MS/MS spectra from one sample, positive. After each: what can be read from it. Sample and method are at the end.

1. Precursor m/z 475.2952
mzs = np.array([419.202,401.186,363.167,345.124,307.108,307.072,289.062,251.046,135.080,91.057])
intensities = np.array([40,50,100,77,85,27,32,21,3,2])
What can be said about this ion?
Tentative composition C28H44O4P+. Some main peaks are unassigned, so the spectrum may be mixed. Retention time: 1221 s.

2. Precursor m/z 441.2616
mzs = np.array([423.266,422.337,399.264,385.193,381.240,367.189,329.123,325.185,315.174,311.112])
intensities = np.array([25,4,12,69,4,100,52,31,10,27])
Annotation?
Ion formula C27H37O5+; adduct and structure open. A better scan would help confirm this. Some main peaks are unassigned, so the spectrum may be mixed. Retention time: 1223 s.

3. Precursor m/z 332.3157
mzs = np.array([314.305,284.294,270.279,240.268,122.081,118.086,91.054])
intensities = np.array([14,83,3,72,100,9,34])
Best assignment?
Precursor loses H2O to 314.305. Tentative formulas, best first: C19H42NO3+ (score 0.79, explains 100%). If C19H42NO3+: fragments: 314.305 C19H40NO2+, 284.294 C18H38NO+, 240.268 C16H34N+, 122.081 C4H12NO3+, 118.086 C5H12NO2+, 91.054 C7H7+. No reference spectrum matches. Retention time: 1225 s.

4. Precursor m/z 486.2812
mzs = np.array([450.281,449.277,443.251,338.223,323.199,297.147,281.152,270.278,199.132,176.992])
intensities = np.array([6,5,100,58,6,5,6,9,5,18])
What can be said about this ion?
Tentative composition C28H40NO6+. A better scan would help confirm this. Some main peaks are unassigned, so the spectrum may be mixed. Retention time: 1227 s.

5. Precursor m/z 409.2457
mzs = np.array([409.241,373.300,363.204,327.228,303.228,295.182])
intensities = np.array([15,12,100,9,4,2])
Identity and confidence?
Tentative composition C25H33N2O3+. A better scan would help confirm this. Confidence 0.71. Retention time: 1228 s.
Peak formulas, by exact mass: 363.204 C23H27N2O2+ (C2H6O lost)

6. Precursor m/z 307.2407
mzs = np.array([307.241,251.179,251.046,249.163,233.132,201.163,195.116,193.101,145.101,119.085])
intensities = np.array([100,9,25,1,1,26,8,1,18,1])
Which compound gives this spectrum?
Precursor loses C4H8 to 251.179. Fragments with one fitting formula: 145.101 C11H13+. No confident formula. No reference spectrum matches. Retention time: 1232 s.

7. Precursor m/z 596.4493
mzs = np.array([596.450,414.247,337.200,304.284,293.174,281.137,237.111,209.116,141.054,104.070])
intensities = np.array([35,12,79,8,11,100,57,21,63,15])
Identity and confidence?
Fragments with one fitting formula: 141.054 C7H9O3+, 104.070 C4H10NO2+. No confident formula. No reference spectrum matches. Retention time: 1233 s.

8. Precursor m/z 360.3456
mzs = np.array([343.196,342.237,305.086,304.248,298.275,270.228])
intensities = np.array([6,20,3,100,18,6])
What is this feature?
Tentative composition C21H46NO3+. A better scan would help confirm this. Some main peaks are unassigned, so the spectrum may be mixed. Retention time: 1235 s.

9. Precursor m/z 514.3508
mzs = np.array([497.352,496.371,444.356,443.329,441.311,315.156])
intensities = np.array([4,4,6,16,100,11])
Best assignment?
Tentative composition C31H48NO5+. A better scan would help confirm this. Some main peaks are unassigned, so the spectrum may be mixed. Retention time: 1244 s.

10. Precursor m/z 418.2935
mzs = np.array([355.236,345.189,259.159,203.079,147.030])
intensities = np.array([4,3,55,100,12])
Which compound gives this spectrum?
Ion formula C25H40NO4+; adduct and structure open. A better scan would help confirm this. Some main peaks are unassigned, so the spectrum may be mixed. Retention time: 1247 s.

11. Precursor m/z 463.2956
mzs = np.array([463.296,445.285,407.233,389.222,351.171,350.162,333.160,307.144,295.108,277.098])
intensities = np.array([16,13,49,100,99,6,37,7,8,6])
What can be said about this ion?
Precursor loses H2O to 445.285, C4H8 to 407.233. Tentative formulas, best first: C27H44O4P+ (score 0.36, explains 95%). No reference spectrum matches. Retention time: 1247 s.

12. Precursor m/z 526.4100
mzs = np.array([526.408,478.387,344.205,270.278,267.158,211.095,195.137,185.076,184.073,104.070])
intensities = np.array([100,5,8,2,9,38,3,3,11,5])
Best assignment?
Fragments with one fitting formula: 104.070 C4H10NO2+. Tentative formulas, best first: C30H56NO6+ (score 0.15, explains 82%). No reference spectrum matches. Retention time: 1253 s.

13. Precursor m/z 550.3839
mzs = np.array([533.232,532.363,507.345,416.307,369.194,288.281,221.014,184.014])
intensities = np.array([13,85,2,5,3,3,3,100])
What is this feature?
Tentative composition C28H57NO7P+. Confidence 0.72. Retention time: 1257 s.
Peak formulas, by exact mass: 184.014 C7H7NO3P+

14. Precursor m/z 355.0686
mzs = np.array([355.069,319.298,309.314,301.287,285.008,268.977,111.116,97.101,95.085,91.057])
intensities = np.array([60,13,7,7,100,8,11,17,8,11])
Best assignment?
Reads as siloxane background ion. A better scan would help confirm this. Confidence 0.93. Retention time: 1258 s.

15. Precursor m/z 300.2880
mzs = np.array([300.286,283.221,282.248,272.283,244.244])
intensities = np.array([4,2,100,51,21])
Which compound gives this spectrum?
Tentative composition C18H38NO2+. Some main peaks are unassigned, so the spectrum may be mixed. Retention time: 1261 s.

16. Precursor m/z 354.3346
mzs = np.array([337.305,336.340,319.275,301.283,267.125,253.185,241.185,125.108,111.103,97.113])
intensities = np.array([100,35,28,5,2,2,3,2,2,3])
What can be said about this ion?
Tentative composition C22H44NO2+. A better scan would help confirm this. Retention time: 1262 s.

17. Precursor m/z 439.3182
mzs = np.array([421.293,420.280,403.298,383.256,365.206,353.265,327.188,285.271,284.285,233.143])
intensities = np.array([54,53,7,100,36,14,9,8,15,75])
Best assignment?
Tentative composition C29H43O3+. A better scan would help confirm this. Some main peaks are unassigned, so the spectrum may be mixed. Retention time: 1263 s.

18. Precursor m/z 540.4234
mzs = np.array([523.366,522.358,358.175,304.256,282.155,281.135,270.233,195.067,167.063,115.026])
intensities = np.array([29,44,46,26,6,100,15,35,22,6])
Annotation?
Tentative composition C31H58NO6+. A better scan would help confirm this. Retention time: 1268 s.

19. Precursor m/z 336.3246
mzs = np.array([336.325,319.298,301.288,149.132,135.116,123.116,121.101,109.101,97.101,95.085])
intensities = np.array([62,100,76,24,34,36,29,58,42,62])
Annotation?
A weak lead: FA 22:2 amide, C22H41NO, [M+H]+. Confidence 0.80. Retention time: 1268 s.
Peak formulas, by exact mass: 336.325 precursor; 319.298 C22H39O+ (NH3 lost); 301.288 C22H37+ (H2O + NH3 lost); 149.132 C11H17+; 135.116 C10H15+; 123.116 C9H15+; 121.101 C9H13+; 109.101 C8H13+; 97.101 C7H13+; 95.085 C7H11+

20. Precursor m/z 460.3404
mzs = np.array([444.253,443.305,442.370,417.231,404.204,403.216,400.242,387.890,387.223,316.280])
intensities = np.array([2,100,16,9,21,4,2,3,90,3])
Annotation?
Tentative composition C28H46NO4+. A better scan would help confirm this. Some main peaks are unassigned, so the spectrum may be mixed. Retention time: 1271 s.

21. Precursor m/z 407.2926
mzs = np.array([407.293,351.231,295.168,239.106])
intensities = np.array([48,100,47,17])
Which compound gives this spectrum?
Tentative composition C28H39O2+. Confidence 0.71. Retention time: 1274 s.
Peak formulas, by exact mass: 407.293 precursor; 351.231 C24H31O2+ (C4H8 lost); 295.168 C20H23O2+; 239.106 C16H15O2+
Candidates for C28H38O2 [M+H]+, with the chance of each: CC(C)(C)c1cc2c(c(-c3c(O)c(C(C)(C)C)cc4c3CCCC4)c1O)CCCC2: 26%; CC(C)=CC1=CC(=C2C=C(C(C)(C)C)C(=O)C(C(C)(C)C)=C2)C=C(C(C)(C)C)C1=O: 5%; CC(C)C1=CC(=C=C2C=C(C(C)(C)C)C(=O)C(C(C)(C)C)=C2)C=C(C(C)(C)C)C1=O (in silico): 3%; other: 66%

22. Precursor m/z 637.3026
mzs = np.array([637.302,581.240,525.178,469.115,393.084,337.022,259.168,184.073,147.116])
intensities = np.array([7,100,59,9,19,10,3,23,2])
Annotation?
Tentatively CC(C)(C)c1ccc(OP2(=O)OCC3(CO2)COP(=O)(Oc2ccc(C(C)(C)C)cc2C(C)(C)C)OC3)c(C(C)(C)C)c1 (C33H50O8P2, [M+H]+). A better scan would help confirm this. Confidence 0.60. Retention time: 1276 s.
Peak formulas, by exact mass: 637.302 precursor; 581.240 C29H43O8P2+ (C4H8 lost); 525.178 C25H35O8P2+; 469.115 C21H27O8P2+; 393.084 C15H23O8P2+; 337.022 C11H15O8P2+; 184.073 C9H12O4+•
Candidates for C33H50O8P2 [M+H]+, with the chance of each: CC(C)(C)c1ccc(OP2(=O)OCC3(CO2)COP(=O)(Oc2ccc(C(C)(C)C)cc2C(C)(C)C)OC3)c(C(C)(C)C)c1: 60%; other: 40%

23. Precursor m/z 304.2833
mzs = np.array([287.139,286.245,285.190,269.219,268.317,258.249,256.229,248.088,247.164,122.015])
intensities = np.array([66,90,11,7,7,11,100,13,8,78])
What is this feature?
Tentative composition C17H38NO3+. A better scan would help confirm this. Retention time: 1278 s.

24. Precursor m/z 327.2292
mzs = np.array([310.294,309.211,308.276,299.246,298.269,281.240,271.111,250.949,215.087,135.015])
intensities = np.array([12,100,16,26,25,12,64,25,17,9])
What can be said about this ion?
Tentative composition C22H31O2+. A better scan would help confirm this. Some main peaks are unassigned, so the spectrum may be mixed. Retention time: 1283 s.

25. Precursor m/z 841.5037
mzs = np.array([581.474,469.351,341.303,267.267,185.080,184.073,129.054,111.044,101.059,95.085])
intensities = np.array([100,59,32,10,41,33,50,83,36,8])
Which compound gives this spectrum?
Fragments with one fitting formula: 129.054 C6H9O3+, 111.044 C6H7O2+, 101.059 C5H9O2+, 95.085 C7H11+. No confident formula. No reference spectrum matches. Retention time: 1288 s.

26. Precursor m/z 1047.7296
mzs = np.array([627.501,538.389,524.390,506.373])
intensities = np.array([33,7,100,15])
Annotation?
Ion formula C52H109N2O14P2+; adduct and structure open. A better scan would help confirm this. Some main peaks are unassigned, so the spectrum may be mixed. Retention time: 1290 s.

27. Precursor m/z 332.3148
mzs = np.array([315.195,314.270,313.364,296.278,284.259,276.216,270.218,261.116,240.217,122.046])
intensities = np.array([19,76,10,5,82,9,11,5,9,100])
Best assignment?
Ion formula C19H42NO3+; adduct and structure open. A better scan would help confirm this. Retention time: 1291 s.

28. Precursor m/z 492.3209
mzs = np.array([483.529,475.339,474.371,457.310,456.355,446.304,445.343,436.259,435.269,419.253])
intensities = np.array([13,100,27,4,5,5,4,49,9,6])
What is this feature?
Tentative composition C28H47NO4P+. Another ion of the same compound would help confirm this. Some main peaks are unassigned, so the spectrum may be mixed. Retention time: 1298 s.

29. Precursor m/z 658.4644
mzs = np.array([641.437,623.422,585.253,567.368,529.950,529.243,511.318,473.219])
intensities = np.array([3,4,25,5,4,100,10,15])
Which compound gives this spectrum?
Ion formula C39H64NO7+; adduct and structure open. A better scan would help confirm this. Some main peaks are unassigned, so the spectrum may be mixed. Retention time: 1301 s.

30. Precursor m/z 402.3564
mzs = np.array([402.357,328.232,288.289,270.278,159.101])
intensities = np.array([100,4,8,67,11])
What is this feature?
Tentative composition C23H48NO4+. Confidence 0.72. Retention time: 1301 s.
Peak formulas, by exact mass: 402.357 precursor; 288.289 C17H38NO2+; 270.278 C17H36NO+; 159.101 C8H15O3+

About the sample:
Organism: Homo sapiens
MS platform: LTQ Orbitrap Velos
Preparation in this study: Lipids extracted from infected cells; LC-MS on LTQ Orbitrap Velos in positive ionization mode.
Strain: 2B4
Method: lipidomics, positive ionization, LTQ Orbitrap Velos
Time: 24 h post-infection
Treatment: mock infection
Material: cells
Dose: MOI 5
Dataset: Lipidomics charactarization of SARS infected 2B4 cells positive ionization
Tags: proteomics
Accession: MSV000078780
